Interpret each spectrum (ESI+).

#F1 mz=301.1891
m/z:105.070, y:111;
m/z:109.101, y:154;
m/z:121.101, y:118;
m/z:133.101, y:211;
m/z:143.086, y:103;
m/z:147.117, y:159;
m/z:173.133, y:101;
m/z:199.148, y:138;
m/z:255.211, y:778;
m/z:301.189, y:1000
Ion C16H26N2NaO2+, likely [M+Na]+ of C16H26N2O2; structure open. Likely class: Benzene and substituted derivatives. Another ion of the same compound would help confirm this. Estimated probability 0.81. Retention time: 30.0 min.

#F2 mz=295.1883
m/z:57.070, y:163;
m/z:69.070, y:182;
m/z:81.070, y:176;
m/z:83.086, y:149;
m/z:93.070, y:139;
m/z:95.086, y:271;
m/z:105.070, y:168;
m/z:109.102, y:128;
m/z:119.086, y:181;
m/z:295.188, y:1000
Tentative formulas, best first: C12H27N2O6+, score 0.24. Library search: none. Retention time: 30.1 min.

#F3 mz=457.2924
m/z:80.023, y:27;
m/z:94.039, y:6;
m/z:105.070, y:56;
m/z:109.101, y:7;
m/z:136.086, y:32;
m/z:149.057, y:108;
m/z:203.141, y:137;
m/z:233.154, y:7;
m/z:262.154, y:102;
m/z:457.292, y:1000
Tentative formulas, best first: C26H42NaO5+, score 0.12. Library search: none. Retention time: 30.4 min.

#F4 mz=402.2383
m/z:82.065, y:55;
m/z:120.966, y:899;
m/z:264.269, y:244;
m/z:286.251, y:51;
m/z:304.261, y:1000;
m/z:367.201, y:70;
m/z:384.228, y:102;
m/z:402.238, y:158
Precursor loses H2O to 384.228, H3PO4 to 304.261. Fragment formulas: 384.228 C18H36NNaO4P+, 304.261 C18H35NNaO+, 82.065 C5H8N+. Likely the lipid SPBP 18:1;O2 (C18H38NO5P, [M+Na]+). Retention time: 30.5 min.

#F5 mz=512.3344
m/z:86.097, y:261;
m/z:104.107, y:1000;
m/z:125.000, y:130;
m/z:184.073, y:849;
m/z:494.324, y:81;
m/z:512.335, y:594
Assigned ions: 494.324 C24H49NO7P+, 184.073 C5H15NO4P+, 125.000 C2H6O4P+, 104.107 C5H14NO+, 86.097 C5H12N+. A weak lead: LPC 16:0;O, C24H50NO8P, [M+H]+. Estimated probability 0.99. Retention time: 30.5 min.

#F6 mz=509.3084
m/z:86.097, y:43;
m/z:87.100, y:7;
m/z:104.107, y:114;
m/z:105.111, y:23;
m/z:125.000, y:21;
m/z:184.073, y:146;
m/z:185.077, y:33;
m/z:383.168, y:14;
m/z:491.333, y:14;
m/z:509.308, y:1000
Formula: undetermined. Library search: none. Retention time: 30.8 min.

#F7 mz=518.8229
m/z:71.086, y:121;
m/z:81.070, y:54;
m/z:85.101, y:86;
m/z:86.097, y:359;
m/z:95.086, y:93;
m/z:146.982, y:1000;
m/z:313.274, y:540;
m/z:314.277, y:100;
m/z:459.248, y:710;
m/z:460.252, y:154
Formula: undetermined. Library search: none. Retention time: 30.8 min.

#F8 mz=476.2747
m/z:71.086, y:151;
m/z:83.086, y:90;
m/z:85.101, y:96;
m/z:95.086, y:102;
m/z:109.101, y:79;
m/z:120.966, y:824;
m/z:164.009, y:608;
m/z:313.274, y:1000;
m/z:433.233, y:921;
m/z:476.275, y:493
Fragment formulas: 433.233 C19H39NaO7P+, 313.274 C19H37O3+, 164.009 C2H8NNaO4P+, 95.086 C7H11+, 85.101 C6H13+, 71.086 C5H11+. Ion C21H44NNaO7P+, likely [M+Na]+ of C21H44NO7P; structure open. Likely class: Glycerophospholipids. Estimated probability 0.99. Retention time: 30.9 min.

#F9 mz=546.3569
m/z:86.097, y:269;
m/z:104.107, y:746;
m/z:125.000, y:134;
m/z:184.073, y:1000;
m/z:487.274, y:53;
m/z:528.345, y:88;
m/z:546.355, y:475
Fragment formulas: 184.073 C5H15NO4P+, 104.107 C5H14NO+. Likely the lipid LPC 20:3 (C28H52NO7P, [M+H]+). Estimated probability 0.71. Retention time: 30.9 min.

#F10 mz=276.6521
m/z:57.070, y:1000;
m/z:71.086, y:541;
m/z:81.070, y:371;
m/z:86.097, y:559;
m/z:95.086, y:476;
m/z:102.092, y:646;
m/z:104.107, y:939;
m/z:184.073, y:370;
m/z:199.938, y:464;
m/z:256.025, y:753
Formula: undetermined. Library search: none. Retention time: 31.0 min.

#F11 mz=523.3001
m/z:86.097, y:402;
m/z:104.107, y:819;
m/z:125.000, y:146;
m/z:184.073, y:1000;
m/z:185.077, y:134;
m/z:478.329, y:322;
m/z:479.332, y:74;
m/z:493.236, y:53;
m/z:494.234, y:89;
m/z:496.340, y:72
Formula: undetermined. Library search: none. Retention time: 31.0 min.

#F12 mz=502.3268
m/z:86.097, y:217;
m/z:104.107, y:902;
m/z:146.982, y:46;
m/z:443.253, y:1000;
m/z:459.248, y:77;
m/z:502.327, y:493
Precursor loses C3H9N to 443.253. Peaks explained: 443.253 C21H41NaO6P+, 146.982 C2H5NaO4P+, 104.107 C5H14NO+, 86.097 C5H12N+. Ion C24H50NNaO6P+, likely [M+Na]+ of C24H50NO6P; structure open. Likely class: Glycerophospholipids. Estimated probability 1.00. Retention time: 31.3 min.

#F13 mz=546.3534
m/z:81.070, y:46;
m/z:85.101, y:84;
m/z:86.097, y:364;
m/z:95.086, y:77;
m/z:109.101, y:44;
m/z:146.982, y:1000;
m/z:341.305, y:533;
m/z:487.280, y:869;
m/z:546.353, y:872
Precursor loses C3H9N to 487.280. Peaks explained: 487.280 C23H45NaO7P+, 341.305 C21H41O3+, 146.982 C2H5NaO4P+, 95.086 C7H11+, 86.097 C5H12N+, 85.101 C6H13+. Ion C26H54NNaO7P+, likely [M+Na]+ of C26H54NO7P; structure open. Likely class: Glycerophospholipids. Estimated probability 0.98. Retention time: 31.5 min.

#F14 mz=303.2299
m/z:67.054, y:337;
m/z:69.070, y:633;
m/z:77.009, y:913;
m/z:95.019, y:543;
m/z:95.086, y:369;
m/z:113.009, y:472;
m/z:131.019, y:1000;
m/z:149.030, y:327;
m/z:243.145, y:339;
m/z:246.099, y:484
Formula: undetermined. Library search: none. Retention time: 31.7 min.

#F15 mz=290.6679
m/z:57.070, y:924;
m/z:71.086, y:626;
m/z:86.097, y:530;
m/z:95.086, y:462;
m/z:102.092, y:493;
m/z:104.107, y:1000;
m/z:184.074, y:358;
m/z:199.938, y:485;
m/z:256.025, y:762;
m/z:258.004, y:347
Formula: undetermined. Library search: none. Retention time: 31.8 min.

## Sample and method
Organism: Mus musculus
Instrument: Orbitrap ID-X
Preparation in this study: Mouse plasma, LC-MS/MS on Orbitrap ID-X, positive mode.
Treatment: Bothrops atrox venom
Material: plasma
Time: 1 h
Method: positive mode, Orbitrap ID-X
Data set: Snake Metabolomics bothrops Daboia
